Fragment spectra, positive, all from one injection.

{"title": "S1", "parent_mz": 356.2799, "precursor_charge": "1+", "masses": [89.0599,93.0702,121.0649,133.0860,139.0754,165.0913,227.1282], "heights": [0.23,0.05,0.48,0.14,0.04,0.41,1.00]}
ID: [M+NH4]+ of C20H34O4; best candidate, uncertain: CC(C)(C)CC(C)(C)c1ccc(OCCOCCOCCO)cc1. Likely class: Benzene and substituted derivatives. (p = 0.64). RT 5.9 min.
Structure candidates for C20H34O4 [M+NH4]+, most likely first: CC(C)(C)CC(C)(C)c1ccc(OCCOCCOCCO)cc1, p=0.64; CCCCCC(C)(C)c1ccc(OCCOCCOCCO)cc1, p=0.06; other, p=0.30
Fragment ions: 93.0702: C7H9+; 121.0649: C8H9O+; 139.0754: C8H11O2+; 165.0913: C10H13O2+ (C10H25NO2 lost); 227.1282: C12H19O4+ (C8H19N lost)

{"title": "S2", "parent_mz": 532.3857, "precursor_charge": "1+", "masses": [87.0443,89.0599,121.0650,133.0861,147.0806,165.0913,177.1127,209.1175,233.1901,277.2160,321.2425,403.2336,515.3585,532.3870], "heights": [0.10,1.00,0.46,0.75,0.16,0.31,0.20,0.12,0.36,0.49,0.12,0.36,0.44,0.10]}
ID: [M+NH4]+ of C28H50O8, probably CC(C)(C)CC(C)(C)c1ccc(OCCOCCOCCOCCOCCOCCOCCO)cc1. Likely class: Benzene and substituted derivatives. (p = 0.78). RT 5.9 min.
Structure candidates for C28H50O8 [M+NH4]+, most likely first: CC(C)(C)CC(C)(C)c1ccc(OCCOCCOCCOCCOCCOCCOCCO)cc1, p=0.78; other, p=0.22
Fragment ions: 87.0443: C4H7O2+; 121.0650: C8H9O+; 147.0806: C10H11O+; 165.0913: C10H13O2+; 209.1175: C12H17O3+; 233.1901: C16H25O+ from *CCOc1ccc(C(C)(C)CC(C)(C)C)cc1; 277.2160: C18H29O2+ from *CCOCCOc1ccc(C(C)(C)CC(C)(C)C)cc1; 403.2336: C20H35O8+ from *c1ccc(OCCOCCOCCOCCOCCOCCOCCO)cc1; 515.3585: C28H51O8+ (NH3 lost); 532.3870: C28H54NO8+ precursor

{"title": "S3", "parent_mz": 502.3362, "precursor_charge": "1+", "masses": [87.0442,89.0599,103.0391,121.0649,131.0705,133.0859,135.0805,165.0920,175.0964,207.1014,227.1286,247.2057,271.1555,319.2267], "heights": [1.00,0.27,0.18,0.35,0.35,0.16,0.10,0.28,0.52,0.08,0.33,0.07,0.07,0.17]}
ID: Best ion formula, uncertain: C22H44N7O6+. The call may need more than this one scan. (p = 0.62). RT 6.0 min.
Fragment ions: 87.0442: C4H7O2+; 103.0391: C4H7O3+; 121.0649: C8H9O+; 131.0705: C6H11O3+; 135.0805: C9H11O+; 165.0920: C10H13O2+; 175.0964: C8H15O4+; 207.1014: C12H15O3+; 247.2057: C17H27O+

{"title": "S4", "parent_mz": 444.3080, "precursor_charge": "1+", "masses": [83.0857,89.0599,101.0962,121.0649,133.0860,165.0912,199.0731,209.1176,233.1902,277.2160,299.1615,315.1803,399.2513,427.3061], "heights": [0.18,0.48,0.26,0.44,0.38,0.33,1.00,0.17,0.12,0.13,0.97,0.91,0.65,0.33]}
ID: Best ion formula, uncertain: C20H47NO7P+. This scan alone may not settle the call. (p = 0.82). RT 6.0 min.
Fragment ions: 83.0857: C6H11+; 89.0599: C4H9O2+; 101.0962: C6H13O+; 121.0649: C8H9O+; 133.0860: C6H13O3+; 165.0912: C10H13O2+; 199.0731: C6H16O5P+; 209.1176: C12H17O3+; 233.1902: C16H25O+; 277.2160: C18H29O2+ (C2H18NO5P lost); 299.1615: C12H28O6P+ (C8H19NO lost); 399.2513: C18H40O7P+ (C2H7N lost)

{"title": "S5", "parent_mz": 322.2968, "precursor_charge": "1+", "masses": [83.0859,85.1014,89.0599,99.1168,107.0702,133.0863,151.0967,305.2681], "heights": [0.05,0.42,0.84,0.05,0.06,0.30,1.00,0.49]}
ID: [M+NH4]+ of C17H36O4; a weak lead is 2-[2-(2-undecoxyethoxy)ethoxy]ethanol, CCCCCCCCCCCOCCOCCOCCO or something close to it. Likely class: Organooxygen compounds. (p = 0.69). RT 6.0 min.
Structure candidates for C17H36O4 [M+NH4]+, most likely first: 2-[2-(2-undecoxyethoxy)ethoxy]ethanol, CCCCCCCCCCCOCCOCCOCCO, p=0.69; 2-[2-[2-(9-methyldecoxy)ethoxy]ethoxy]ethanol, CC(C)CCCCCCCCOCCOCCOCCO, p=0.07; other, p=0.24
Fragment ions: 83.0859: C6H11+; 85.1014: C6H13+; 99.1168: C7H15+; 107.0702: C4H11O3+; 151.0967: C6H15O4+ (C11H25N lost); 305.2681: C17H37O4+ (NH3 lost)

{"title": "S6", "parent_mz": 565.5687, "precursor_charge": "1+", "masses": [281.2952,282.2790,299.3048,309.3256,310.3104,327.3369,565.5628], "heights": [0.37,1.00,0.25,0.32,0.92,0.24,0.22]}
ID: [M+H]+ of C36H72N2O2; probably N-[2-(hexadecanoylamino)ethyl]octadecanamide, CCCCCCCCCCCCCCCCCC(=O)NCCNC(=O)CCCCCCCCCCCCCCC or a near isomer. Likely class: Fatty Acyls. (p = 0.73). RT 6.0 min.
Structure candidates for C36H72N2O2 [M+H]+, most likely first: N-[2-(hexadecanoylamino)ethyl]octadecanamide, CCCCCCCCCCCCCCCCCC(=O)NCCNC(=O)CCCCCCCCCCCCCCC, p=0.73; other, p=0.27
Fragment ions: 281.2952: C18H37N2+; 282.2790: C18H36NO+; 299.3048: C18H39N2O+; 309.3256: C20H41N2+; 310.3104: C20H40NO+; 327.3369: C20H43N2O+; 565.5628: C36H73N2O2+ precursor

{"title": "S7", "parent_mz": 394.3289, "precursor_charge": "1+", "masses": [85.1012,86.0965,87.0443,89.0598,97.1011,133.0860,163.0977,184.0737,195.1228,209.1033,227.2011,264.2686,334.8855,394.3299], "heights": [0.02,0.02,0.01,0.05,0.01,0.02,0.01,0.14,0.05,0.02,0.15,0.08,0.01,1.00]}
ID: Unassigned. RT 6.0 min.

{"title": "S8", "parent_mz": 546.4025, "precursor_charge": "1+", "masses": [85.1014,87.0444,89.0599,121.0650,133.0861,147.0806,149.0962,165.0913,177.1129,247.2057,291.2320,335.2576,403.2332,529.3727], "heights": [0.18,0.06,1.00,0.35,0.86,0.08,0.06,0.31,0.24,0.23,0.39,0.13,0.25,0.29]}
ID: [M+NH4]+ of C29H52O8; a weak lead is CCCCCCCCCc1ccc(OCCOCCOCCOCCOCCOCCOCCO)cc1 or something close to it. Likely class: Benzene and substituted derivatives. (p = 0.52). RT 6.1 min.
Structure candidates for C29H52O8 [M+NH4]+, most likely first: CCCCCCCCCc1ccc(OCCOCCOCCOCCOCCOCCOCCO)cc1, p=0.22; CCCCCCC(C)(C)c1ccc(OCCOCCOCCOCCOCCOCCOCCO)cc1, p=0.18; other, p=0.60
Fragment ions: 85.1014: C6H13+; 87.0444: C4H7O2+; 121.0650: C8H9O+; 147.0806: C10H11O+; 149.0962: C10H13O+; 165.0913: C10H13O2+; 247.2057: C17H27O+; 291.2320: C19H31O2+; 403.2332: C20H35O8+ (C9H21N lost); 529.3727: C29H53O8+ (NH3 lost)

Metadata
Instrument: Q-Exactive
Sample: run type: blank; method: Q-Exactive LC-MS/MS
Dataset: DOM Scripps Pier - 02162016
